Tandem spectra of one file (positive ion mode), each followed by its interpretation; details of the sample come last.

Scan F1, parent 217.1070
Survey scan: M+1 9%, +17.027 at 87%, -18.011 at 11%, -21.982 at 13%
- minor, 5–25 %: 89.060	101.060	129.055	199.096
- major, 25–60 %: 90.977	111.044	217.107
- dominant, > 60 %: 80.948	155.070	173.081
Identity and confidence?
Ion C10H17O5+, likely [M+H]+ of C10H16O5; structure open. Retention 30.7 min. Collision energy 30.
Candidates, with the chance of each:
Lactone G (AA-DEG), O=C1CCCCC(=O)OCCOCCO1 as [M+H]+ (29%)
bis(2-hydroxyethyl) hexanedioate, O=C(CCCCC(=O)OCCO)OCCO as [M+H-H2O]+ (5%)
something else (66%)
Assigned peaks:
m/z 217.107 C10H17O5+ precursor
m/z 199.096 C10H15O4+
m/z 173.081 C8H13O4+
m/z 155.070 C8H11O3+
m/z 129.055 C6H9O3+
m/z 111.044 C6H7O2+
m/z 101.060 C5H9O2+
m/z 89.060 C4H9O2+

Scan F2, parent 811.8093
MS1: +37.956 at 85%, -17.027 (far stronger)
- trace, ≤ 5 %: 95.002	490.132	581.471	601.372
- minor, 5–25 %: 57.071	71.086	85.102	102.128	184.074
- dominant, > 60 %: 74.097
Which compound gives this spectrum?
By mass alone: 102.128 C6H16N+, 85.102 C6H13+, 74.097 C4H12N+, 71.086 C5H11+, 57.071 C4H9+. Retention 30.7 min. Collision energy 30.

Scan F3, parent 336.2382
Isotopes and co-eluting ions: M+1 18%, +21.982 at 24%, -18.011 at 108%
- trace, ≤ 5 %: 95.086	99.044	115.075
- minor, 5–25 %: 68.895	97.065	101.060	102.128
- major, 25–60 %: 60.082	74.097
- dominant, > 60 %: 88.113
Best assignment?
Ion formula probably C16H34NO6+. Retention 30.7 min. Collision energy 30.
Assigned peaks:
m/z 101.060 C5H9O2+
m/z 97.065 C6H9O+

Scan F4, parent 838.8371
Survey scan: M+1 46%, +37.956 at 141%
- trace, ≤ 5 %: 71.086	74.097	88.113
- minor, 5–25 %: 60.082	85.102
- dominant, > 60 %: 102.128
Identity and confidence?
By mass alone: 102.128 C6H16N+, 85.102 C6H13+, 60.082 C3H10N+. Retention 30.7 min. Collision energy 30.

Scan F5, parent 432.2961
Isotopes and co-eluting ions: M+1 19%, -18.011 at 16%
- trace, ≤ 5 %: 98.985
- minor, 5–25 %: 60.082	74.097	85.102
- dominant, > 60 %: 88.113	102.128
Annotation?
Ion formula probably C22H42NO7+. Retention 30.7 min. Collision energy 30.
Assigned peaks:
m/z 85.102 C6H13+

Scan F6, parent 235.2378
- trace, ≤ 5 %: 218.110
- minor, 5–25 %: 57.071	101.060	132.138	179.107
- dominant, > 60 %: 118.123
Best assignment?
The ion is C12H31N2O2+. A better scan would help confirm this. Retention 30.7 min. Collision energy 30.
Assigned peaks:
m/z 132.138 C7H18NO+
m/z 118.123 C6H16NO+
m/z 101.060 C5H9O2+
m/z 57.071 C4H9+

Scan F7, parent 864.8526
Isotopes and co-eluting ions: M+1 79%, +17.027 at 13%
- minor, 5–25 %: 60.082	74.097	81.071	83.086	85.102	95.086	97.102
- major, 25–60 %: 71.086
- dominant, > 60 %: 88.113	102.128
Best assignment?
By mass alone: 102.128 C6H16N+, 97.102 C7H13+, 95.086 C7H11+, 88.113 C5H14N+, 85.102 C6H13+, 83.086 C6H11+, 81.071 C6H9+, 74.097 C4H12N+, 71.086 C5H11+, 60.082 C3H10N+. Retention 30.7 min. Collision energy 30.

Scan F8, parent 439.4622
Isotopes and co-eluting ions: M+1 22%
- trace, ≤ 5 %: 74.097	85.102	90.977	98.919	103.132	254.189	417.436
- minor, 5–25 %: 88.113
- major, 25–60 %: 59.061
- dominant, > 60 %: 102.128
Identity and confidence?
Candidate ion formulas, none certain: C28H59N2O+, score 0.78. Top candidate: [M+H]+ of C28H58N2O. Under C28H59N2O+: peaks explained: 102.128 C6H16N+, 88.113 C5H14N+, 85.102 C6H13+, 74.097 C4H12N+, 59.061 C2H7N2+. Retention 30.7 min. Collision energy 30.

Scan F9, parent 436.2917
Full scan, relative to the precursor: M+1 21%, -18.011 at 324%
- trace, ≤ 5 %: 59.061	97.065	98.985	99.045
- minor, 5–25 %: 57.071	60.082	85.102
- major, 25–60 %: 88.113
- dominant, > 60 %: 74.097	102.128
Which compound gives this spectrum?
Candidate ion formulas, none certain: C21H42NO8+, score 0.61. Under C21H42NO8+: peaks explained: 85.102 C6H13+, 57.071 C4H9+. Retention 30.7 min. Collision energy 30.

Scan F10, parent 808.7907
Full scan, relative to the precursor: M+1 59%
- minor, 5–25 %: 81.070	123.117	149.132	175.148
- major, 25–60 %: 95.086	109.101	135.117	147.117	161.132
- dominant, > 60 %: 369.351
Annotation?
A weak lead: CE 28:1, C55H98O2, [M+NH4]+. Retention 30.8 min. Collision energy 30.
Assigned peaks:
m/z 369.351 C27H45+
m/z 175.148 C13H19+
m/z 161.132 C12H17+
m/z 149.132 C11H17+
m/z 147.117 C11H15+
m/z 135.117 C10H15+
m/z 123.117 C9H15+
m/z 109.101 C8H13+
m/z 95.086 C7H11+
m/z 81.070 C6H9+

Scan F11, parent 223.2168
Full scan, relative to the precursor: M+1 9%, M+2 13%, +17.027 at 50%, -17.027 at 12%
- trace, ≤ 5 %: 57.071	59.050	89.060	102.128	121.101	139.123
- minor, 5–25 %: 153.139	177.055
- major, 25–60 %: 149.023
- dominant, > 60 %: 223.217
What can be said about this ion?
By mass alone: 153.139 C9H17N2+, 139.123 C8H15N2+, 102.128 C6H16N+, 57.071 C4H9+. Retention 30.8 min. Collision energy 30.

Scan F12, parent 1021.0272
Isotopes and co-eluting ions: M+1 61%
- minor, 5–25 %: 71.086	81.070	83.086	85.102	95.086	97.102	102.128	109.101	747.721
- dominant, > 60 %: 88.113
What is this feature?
By mass alone: 109.101 C8H13+, 102.128 C6H16N+, 97.102 C7H13+, 95.086 C7H11+, 88.113 C5H14N+, 85.102 C6H13+, 83.086 C6H11+, 81.070 C6H9+, 71.086 C5H11+. Retention 30.8 min. Collision energy 30.

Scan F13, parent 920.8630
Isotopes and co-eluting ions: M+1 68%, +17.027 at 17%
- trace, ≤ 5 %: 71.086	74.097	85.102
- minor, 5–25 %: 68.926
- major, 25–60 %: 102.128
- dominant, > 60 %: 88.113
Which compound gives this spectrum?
Ion formula probably C58H114NO6+. Retention 30.9 min. Collision energy 30.
Assigned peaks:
m/z 85.102 C6H13+

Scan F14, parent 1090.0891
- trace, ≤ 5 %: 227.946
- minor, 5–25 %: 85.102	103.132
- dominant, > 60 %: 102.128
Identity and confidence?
By mass alone: 102.128 C6H16N+, 85.102 C6H13+. Retention 30.9 min. Collision energy 30.

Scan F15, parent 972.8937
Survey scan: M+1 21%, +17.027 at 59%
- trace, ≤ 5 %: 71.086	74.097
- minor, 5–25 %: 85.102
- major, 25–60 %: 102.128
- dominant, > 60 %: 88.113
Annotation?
By mass alone: 102.128 C6H16N+, 88.113 C5H14N+, 85.102 C6H13+. Retention 30.9 min. Collision energy 30.

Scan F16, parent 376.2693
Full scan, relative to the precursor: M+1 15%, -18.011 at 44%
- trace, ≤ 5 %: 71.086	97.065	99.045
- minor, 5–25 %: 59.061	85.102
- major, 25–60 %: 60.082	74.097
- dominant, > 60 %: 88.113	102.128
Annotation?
Ion formula probably C19H38NO6+. Retention 30.9 min. Collision energy 30.
Assigned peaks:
m/z 97.065 C6H9O+
m/z 85.102 C6H13+

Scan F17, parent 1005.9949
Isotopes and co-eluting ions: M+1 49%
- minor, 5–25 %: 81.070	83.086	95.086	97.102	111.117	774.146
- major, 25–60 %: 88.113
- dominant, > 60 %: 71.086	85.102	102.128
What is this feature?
By mass alone: 111.117 C8H15+, 102.128 C6H16N+, 97.102 C7H13+, 95.086 C7H11+, 88.113 C5H14N+, 85.102 C6H13+, 83.086 C6H11+, 81.070 C6H9+, 71.086 C5H11+. Retention 30.9 min. Collision energy 30.

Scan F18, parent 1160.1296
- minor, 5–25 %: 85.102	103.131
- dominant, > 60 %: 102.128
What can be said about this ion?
By mass alone: 102.128 C6H16N+, 85.102 C6H13+. Retention 30.9 min. Collision energy 30.

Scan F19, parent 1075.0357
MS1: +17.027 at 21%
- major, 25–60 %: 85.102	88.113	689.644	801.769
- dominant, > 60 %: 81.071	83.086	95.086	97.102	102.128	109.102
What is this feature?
Ion formula probably C69H136NO6+. Class: Glycerolipids. Retention 31.0 min. Collision energy 30.
Assigned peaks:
m/z 801.769 C53H101O4+
m/z 689.644 C45H85O4+
m/z 109.102 C8H13+
m/z 97.102 C7H13+
m/z 95.086 C7H11+
m/z 85.102 C6H13+
m/z 83.086 C6H11+
m/z 81.071 C6H9+

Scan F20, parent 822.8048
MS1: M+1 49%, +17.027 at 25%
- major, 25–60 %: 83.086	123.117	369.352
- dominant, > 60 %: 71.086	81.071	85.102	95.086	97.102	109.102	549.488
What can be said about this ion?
Ion formula probably C56H104NO2+. Retention 31.0 min. Collision energy 30.
Assigned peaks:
m/z 369.352 C27H45+
m/z 123.117 C9H15+
m/z 109.102 C8H13+
m/z 97.102 C7H13+
m/z 95.086 C7H11+
m/z 85.102 C6H13+
m/z 83.086 C6H11+
m/z 81.071 C6H9+
m/z 71.086 C5H11+

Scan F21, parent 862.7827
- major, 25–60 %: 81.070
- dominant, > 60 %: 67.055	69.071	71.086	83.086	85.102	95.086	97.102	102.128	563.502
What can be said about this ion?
Ion formula probably C54H104NO6+. Retention 31.0 min. Collision energy 30.
Assigned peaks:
m/z 563.502 C36H67O4+
m/z 97.102 C7H13+
m/z 95.086 C7H11+
m/z 85.102 C6H13+
m/z 83.086 C6H11+
m/z 81.070 C6H9+
m/z 71.086 C5H11+
m/z 69.071 C5H9+
m/z 67.055 C5H7+

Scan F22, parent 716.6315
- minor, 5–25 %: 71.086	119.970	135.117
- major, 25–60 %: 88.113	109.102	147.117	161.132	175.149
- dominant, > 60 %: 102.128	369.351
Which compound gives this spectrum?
Ion formula probably C49H82NO2+. Retention 31.0 min. Collision energy 30.
Assigned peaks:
m/z 369.351 C27H45+
m/z 175.149 C13H19+
m/z 161.132 C12H17+
m/z 147.117 C11H15+
m/z 135.117 C10H15+
m/z 109.102 C8H13+
m/z 71.086 C5H11+

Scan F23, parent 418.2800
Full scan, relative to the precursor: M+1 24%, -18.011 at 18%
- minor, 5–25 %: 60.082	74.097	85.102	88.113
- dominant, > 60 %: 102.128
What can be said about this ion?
Candidate ion formulas, none certain: C21H40NO7+, score 0.89. Under C21H40NO7+: fragments: 102.128 C6H16N+, 88.113 C5H14N+, 85.102 C6H13+, 74.097 C4H12N+, 60.082 C3H10N+. Retention 31.1 min. Collision energy 30.

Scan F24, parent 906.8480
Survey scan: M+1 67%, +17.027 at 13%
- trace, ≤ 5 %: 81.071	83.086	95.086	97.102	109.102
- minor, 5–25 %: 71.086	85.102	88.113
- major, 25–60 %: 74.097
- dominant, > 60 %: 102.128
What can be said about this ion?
Ion formula probably C57H112NO6+. Class: Glycerolipids. Retention 31.1 min. Collision energy 30.
Assigned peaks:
m/z 97.102 C7H13+
m/z 95.086 C7H11+
m/z 85.102 C6H13+
m/z 81.071 C6H9+
m/z 71.086 C5H11+

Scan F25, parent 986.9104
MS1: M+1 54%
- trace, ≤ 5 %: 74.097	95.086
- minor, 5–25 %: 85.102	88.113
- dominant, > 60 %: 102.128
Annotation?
Ion formula probably C63H120NO6+. Retention 31.1 min. Collision energy 30.
Assigned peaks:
m/z 85.102 C6H13+

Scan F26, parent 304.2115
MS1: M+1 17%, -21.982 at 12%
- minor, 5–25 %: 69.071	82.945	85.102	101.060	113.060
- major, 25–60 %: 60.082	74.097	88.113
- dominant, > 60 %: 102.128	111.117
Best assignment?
Candidate ion formulas, none certain: C15H30NO5+, score 0.85. Under C15H30NO5+: peaks explained: 113.060 C6H9O2+, 111.117 C8H15+, 102.128 C6H16N+, 101.060 C5H9O2+, 88.113 C5H14N+, 85.102 C6H13+, 74.097 C4H12N+, 69.071 C5H9+, 60.082 C3H10N+. Retention 31.2 min. Collision energy 30.

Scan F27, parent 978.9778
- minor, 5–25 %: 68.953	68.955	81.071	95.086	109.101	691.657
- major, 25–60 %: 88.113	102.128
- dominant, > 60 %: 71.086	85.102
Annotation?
By mass alone: 109.101 C8H13+, 102.128 C6H16N+, 95.086 C7H11+, 88.113 C5H14N+, 85.102 C6H13+, 81.071 C6H9+, 71.086 C5H11+. Retention 31.2 min. Collision energy 30.

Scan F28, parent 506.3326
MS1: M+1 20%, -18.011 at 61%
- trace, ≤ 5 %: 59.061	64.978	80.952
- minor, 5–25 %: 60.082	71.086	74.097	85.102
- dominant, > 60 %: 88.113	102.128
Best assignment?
Candidate ion formulas, none certain: C25H48NO9+, score 0.73. Under C25H48NO9+: peaks explained: 85.102 C6H13+, 71.086 C5H11+. Retention 31.2 min. Collision energy 30.

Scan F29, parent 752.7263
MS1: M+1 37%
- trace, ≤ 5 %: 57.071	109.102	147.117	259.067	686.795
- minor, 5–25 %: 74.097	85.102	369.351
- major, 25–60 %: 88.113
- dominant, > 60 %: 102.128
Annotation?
Ion formula probably C51H94NO2+. Retention 31.2 min. Collision energy 30.
Assigned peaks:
m/z 369.351 C27H45+
m/z 85.102 C6H13+
m/z 57.071 C4H9+

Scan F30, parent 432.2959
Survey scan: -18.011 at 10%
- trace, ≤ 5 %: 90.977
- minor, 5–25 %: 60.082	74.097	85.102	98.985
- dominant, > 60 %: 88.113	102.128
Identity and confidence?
Ion formula probably C22H42NO7+. Retention 31.2 min. Collision energy 30.
Assigned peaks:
m/z 85.102 C6H13+

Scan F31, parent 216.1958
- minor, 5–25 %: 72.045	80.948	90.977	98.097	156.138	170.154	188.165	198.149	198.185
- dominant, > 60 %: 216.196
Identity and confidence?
Ion C12H26NO2+, likely [M+H]+ of C12H25NO2; structure open. The spectrum may be mixed. Retention 31.2 min. Collision energy 30.
Assigned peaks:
m/z 216.196 C12H26NO2+ precursor
m/z 198.185 C12H24NO+
m/z 188.165 C10H22NO2+
m/z 170.154 C10H20NO+
m/z 156.138 C9H18NO+
m/z 98.097 C6H12N+
m/z 72.045 C3H6NO+

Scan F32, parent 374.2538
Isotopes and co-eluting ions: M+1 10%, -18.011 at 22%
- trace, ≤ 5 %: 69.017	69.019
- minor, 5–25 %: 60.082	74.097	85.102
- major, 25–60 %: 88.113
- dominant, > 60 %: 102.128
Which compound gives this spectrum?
Ion formula probably C19H36NO6+. Retention 31.3 min. Collision energy 30.
Assigned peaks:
m/z 102.128 C6H16N+
m/z 88.113 C5H14N+
m/z 85.102 C6H13+
m/z 74.097 C4H12N+
m/z 60.082 C3H10N+

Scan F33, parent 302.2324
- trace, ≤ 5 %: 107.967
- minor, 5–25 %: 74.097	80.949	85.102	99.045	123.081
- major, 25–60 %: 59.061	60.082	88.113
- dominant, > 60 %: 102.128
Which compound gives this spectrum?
Ion formula probably C16H32NO4+. Retention 31.3 min. Collision energy 30.
Assigned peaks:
m/z 123.081 C8H11O+
m/z 99.045 C5H7O2+
m/z 85.102 C6H13+

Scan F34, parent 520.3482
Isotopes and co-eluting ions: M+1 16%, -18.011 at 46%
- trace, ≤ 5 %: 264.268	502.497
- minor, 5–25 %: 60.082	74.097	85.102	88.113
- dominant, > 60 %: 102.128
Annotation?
Candidate ion formulas, none certain: C26H50NO9+, score 0.82. Under C26H50NO9+: assigned ions: 102.128 C6H16N+, 88.113 C5H14N+, 85.102 C6H13+, 74.097 C4H12N+, 60.082 C3H10N+. Retention 31.4 min. Collision energy 30.

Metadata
Organism: Homo sapiens
Instrument: Thermo Q Exactive Orbitrap
Study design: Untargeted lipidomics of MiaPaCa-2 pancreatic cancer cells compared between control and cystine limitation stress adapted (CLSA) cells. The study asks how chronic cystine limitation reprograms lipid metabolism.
This injection: material: pancreatic cancer cells; extract: methanol/MTBE/water lipid extraction (upper MTBE phase); strain: MiaPaCa-2; chromatography: Reversed phase; Cadenza CD-C18 HPLC column (3.0 μm) 2.0 mm i.d. x 150 mm length (Imtakt, CD025)
Study: The effects of cystine limitation stress adaptation (CLSA) to lipidomics changes in pancreatic cancer cells
